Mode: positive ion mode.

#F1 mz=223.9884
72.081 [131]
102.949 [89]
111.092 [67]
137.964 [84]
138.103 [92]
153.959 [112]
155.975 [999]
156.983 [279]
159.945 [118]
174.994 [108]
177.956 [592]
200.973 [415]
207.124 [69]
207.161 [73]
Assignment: Likely inorganic or metal-containing ion. (p = 0.80). It comes off at 14.6 min.

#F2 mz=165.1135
70.066 [192] C4H8N+ (loss of C4H5N3)
81.045 [162] C4H5N2+ (loss of C4H8N2)
83.024 [316]
83.061 [444] C4H7N2+ (loss of C4H6N2)
97.077 [206] C5H9N2+ (loss of C3H4N2)
109.076 [177] C6H9N2+ (loss of C2H4N2)
122.071 [310] C6H8N3+ (loss of C2H5N)
124.087 [339] C6H10N3+ (loss of C2H3N)
125.095 [168]
138.103 [179] C7H12N3+ (loss of HCN)
142.967 [175]
147.057 [568]
148.087 [376] C8H10N3+ (loss of NH3)
165.113 [999] C8H13N4+ (precursor)
Assignment: Ion formula C8H13N4+; adduct and structure open. (p = 1.00). It comes off at 14.7 min.

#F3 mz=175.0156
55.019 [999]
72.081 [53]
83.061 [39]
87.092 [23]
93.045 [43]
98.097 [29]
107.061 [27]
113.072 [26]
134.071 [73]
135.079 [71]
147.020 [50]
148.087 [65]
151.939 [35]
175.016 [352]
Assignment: No confident formula. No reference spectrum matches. It comes off at 14.7 min.

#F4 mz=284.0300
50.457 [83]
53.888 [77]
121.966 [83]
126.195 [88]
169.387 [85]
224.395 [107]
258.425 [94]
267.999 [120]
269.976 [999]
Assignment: Likely inorganic or metal-containing ion. A better scan would help confirm this. (p = 0.78). It comes off at 14.7 min.

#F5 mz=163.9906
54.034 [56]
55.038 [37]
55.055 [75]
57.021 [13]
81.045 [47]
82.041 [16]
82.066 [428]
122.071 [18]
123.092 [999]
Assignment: Likely inorganic or metal-containing ion. A better scan would help confirm this. (p = 0.57). It comes off at 14.8 min.

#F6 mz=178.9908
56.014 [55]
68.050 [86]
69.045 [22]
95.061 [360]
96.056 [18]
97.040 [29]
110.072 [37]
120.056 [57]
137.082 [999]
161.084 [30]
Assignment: No confident formula. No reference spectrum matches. It comes off at 14.8 min.

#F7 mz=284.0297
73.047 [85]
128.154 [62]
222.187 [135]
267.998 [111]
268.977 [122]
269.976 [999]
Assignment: Likely inorganic or metal-containing ion. (p = 0.80). It comes off at 14.9 min.

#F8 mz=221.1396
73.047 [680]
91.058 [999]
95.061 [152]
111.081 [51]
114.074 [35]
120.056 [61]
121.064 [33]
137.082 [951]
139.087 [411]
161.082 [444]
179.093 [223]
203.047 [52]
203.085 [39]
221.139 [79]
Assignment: Losses from the precursor: C3H6 to 179.093. By mass alone: 161.082 C8H9N4+, 139.087 C7H11N2O+, 137.082 C6H9N4+, 120.056 C6H6N3+, 95.061 C5H7N2+. No confident formula. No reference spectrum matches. It comes off at 14.9 min.

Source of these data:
Mass spectrometer: Q Exactive HF
Run type: blank
Project: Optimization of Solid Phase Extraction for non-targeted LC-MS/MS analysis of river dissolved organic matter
